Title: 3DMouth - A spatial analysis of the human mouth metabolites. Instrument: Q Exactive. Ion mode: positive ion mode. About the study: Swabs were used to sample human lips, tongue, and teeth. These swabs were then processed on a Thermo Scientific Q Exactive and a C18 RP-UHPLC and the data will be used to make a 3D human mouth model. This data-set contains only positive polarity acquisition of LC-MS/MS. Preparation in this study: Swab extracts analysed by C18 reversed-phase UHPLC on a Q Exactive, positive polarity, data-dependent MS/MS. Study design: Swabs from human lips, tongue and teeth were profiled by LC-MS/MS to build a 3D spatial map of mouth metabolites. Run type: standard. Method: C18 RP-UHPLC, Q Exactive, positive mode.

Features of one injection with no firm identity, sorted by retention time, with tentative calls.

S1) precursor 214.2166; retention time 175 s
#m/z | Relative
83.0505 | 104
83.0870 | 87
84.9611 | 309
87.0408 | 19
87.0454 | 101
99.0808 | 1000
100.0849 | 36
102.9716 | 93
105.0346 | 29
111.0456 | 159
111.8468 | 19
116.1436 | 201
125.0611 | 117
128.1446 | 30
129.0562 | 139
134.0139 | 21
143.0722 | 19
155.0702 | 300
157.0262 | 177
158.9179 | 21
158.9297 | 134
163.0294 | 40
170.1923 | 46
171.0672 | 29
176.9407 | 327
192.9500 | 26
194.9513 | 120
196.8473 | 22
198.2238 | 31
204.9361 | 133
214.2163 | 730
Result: C13H28NO+; most likely C13H27NO as [M+H]+. No structure assigned.

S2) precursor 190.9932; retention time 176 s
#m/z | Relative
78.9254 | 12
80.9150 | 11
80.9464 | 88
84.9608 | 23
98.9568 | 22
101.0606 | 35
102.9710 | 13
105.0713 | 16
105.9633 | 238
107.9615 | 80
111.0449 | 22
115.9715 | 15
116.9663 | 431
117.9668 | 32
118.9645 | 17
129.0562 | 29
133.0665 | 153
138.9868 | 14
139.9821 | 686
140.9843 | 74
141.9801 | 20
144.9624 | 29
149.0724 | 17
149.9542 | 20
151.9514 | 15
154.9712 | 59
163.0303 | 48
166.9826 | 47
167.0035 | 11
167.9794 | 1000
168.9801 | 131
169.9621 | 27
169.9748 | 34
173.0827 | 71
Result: Reads as inorganic or metal-containing ion.

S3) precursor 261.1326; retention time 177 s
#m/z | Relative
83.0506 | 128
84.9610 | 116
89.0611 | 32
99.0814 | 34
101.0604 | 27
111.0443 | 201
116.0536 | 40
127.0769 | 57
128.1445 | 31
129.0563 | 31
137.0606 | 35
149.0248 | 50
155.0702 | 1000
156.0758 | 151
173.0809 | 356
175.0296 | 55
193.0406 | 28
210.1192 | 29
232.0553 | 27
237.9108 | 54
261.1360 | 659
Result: Reads as magnesium adduct ion (MgC12H19N3O2+).

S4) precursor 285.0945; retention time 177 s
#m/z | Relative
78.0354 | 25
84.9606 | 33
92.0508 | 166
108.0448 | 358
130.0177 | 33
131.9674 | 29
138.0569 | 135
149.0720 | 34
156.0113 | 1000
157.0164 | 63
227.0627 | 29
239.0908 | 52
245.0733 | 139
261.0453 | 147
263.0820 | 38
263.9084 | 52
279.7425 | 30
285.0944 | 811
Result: Best ion formula, uncertain: C11H18NaO7+. Another ion of the same compound would help confirm this. Much of the strong signal is not assigned to this ion.

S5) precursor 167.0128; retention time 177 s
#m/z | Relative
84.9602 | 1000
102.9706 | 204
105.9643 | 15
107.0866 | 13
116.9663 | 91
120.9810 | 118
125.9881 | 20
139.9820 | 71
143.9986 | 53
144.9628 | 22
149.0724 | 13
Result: Reads as inorganic or metal-containing ion.

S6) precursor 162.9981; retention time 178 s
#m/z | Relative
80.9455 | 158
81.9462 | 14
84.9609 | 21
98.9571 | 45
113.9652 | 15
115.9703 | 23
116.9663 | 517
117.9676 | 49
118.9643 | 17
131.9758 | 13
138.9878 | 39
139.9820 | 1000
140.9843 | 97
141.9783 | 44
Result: Reads as inorganic or metal-containing ion.

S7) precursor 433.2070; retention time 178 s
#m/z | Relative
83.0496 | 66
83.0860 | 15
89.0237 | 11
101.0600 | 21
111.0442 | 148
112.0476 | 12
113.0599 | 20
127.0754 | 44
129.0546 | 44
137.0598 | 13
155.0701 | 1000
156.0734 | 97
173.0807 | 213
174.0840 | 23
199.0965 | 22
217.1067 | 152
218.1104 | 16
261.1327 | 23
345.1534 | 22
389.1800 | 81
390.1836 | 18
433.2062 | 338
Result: [M+H]+ of C20H32O10; best candidate, uncertain: 1,4,7,14,17,20-hexaoxacyclohexacosane-8,13,21,26-tetrone, O=C1CCCCC(=O)OCCOCCOC(=O)CCCCC(=O)OCCOCCO1. Likely class: Carboxylic acids and derivatives.
Fragment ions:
  433.2062 = C20H33O10+ precursor
  389.1800 = C18H29O9+
  217.1067 = C10H17O5+
  173.0807 = C8H13O4+
  155.0701 = C8H11O3+
  129.0546 = C6H9O3+
  127.0754 = C7H11O2+
  111.0442 = C6H7O2+
  83.0496 = C5H7O+
Candidates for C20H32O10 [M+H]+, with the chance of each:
  1,4,7,14,17,20-hexaoxacyclohexacosane-8,13,21,26-tetrone, O=C1CCCCC(=O)OCCOCCOC(=O)CCCCC(=O)OCCOCCO1 (0.67)
  something else (0.33)

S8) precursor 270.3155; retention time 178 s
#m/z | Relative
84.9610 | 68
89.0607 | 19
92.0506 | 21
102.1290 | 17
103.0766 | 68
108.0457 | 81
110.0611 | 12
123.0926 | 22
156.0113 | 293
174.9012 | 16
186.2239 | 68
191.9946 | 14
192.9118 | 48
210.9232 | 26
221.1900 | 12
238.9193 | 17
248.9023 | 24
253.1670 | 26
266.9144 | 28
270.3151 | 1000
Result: Best ion formula, uncertain: C18H40N+.

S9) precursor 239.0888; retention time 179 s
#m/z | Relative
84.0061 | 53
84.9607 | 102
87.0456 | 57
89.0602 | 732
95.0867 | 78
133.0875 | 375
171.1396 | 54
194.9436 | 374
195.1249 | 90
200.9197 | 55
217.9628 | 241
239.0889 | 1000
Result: [M+Na]+ of C10H16O5; best candidate, uncertain: Lactone G (AA-DEG), O=C1CCCCC(=O)OCCOCCO1. Another ion of the same compound would help confirm this.
Fragment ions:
  239.0889 = C10H16NaO5+ precursor
  133.0875 = C6H13O3+
  95.0867 = C7H11+
  89.0602 = C4H9O2+
  87.0456 = C4H7O2+

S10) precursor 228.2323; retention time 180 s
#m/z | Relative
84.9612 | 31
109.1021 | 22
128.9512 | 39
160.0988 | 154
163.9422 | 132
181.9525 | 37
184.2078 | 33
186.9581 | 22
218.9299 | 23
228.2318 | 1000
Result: Ion formula C14H30NO+; adduct and structure open. This scan alone may not settle the call.

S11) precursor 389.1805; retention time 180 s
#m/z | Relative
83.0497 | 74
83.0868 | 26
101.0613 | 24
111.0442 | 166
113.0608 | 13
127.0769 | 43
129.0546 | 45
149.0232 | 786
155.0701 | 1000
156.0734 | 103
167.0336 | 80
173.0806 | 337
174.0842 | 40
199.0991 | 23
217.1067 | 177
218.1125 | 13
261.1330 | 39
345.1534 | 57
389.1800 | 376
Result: [M+H]+ of C18H28O9; best candidate, uncertain: 1,4,7,14,17-pentaoxacyclotricosane-8,13,18,23-tetrone, O=C1CCCCC(=O)OCCOC(=O)CCCCC(=O)OCCOCCO1.
Fragment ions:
  389.1800 = C18H29O9+ precursor
  345.1534 = C16H25O8+
  217.1067 = C10H17O5+
  173.0806 = C8H13O4+
  167.0336 = C8H7O4+
  155.0701 = C8H11O3+
  149.0232 = C8H5O3+
  129.0546 = C6H9O3+
  127.0769 = C7H11O2+
  111.0442 = C6H7O2+
  83.0497 = C5H7O+
Candidates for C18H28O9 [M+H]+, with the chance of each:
  1,4,7,14,17-pentaoxacyclotricosane-8,13,18,23-tetrone, O=C1CCCCC(=O)OCCOC(=O)CCCCC(=O)OCCOCCO1 (0.65)
  something else (0.35)

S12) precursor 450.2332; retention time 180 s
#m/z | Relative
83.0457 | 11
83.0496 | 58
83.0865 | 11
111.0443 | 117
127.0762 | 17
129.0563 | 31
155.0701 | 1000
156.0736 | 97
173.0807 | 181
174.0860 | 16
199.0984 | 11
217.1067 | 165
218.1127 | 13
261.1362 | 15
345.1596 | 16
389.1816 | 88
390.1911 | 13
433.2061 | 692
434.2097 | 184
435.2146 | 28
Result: [M+NH4]+ of C20H32O10, probably 1,4,7,14,17,20-hexaoxacyclohexacosane-8,13,21,26-tetrone, O=C1CCCCC(=O)OCCOCCOC(=O)CCCCC(=O)OCCOCCO1. Likely class: Carboxylic acids and derivatives.
Fragment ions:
  433.2061 = C20H33O10+
  389.1816 = C18H29O9+
  217.1067 = C10H17O5+
  173.0807 = C8H13O4+
  155.0701 = C8H11O3+
  111.0443 = C6H7O2+
  83.0496 = C5H7O+
Candidates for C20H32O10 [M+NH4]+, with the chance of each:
  1,4,7,14,17,20-hexaoxacyclohexacosane-8,13,21,26-tetrone, O=C1CCCCC(=O)OCCOCCOC(=O)CCCCC(=O)OCCOCCO1 (0.74)
  something else (0.26)

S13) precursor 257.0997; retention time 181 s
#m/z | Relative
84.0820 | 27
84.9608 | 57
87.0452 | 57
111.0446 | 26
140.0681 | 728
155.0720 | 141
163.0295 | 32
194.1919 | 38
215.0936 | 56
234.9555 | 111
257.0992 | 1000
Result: Ion formula C10H18NaO6+; adduct and structure open. Another ion of the same compound would help confirm this.

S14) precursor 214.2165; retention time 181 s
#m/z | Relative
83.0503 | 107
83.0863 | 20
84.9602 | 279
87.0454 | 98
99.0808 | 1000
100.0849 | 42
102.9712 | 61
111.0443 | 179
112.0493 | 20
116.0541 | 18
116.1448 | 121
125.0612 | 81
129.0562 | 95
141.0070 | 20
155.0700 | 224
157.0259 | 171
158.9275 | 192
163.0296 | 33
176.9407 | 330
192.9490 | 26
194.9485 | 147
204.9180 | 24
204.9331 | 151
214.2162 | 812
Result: C13H28NO+; most likely C13H27NO as [M+H]+. No structure assigned.

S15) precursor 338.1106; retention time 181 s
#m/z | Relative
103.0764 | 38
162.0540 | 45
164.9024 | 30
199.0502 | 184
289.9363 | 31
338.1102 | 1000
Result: No annotation.

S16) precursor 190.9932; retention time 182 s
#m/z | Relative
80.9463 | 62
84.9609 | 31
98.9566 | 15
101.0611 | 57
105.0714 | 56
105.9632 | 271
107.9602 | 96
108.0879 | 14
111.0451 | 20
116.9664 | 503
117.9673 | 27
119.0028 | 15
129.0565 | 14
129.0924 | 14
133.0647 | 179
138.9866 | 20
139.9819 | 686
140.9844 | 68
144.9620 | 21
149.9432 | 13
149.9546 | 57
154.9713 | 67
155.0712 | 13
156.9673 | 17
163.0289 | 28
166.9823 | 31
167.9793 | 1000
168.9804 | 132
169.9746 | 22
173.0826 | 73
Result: Reads as inorganic or metal-containing ion.
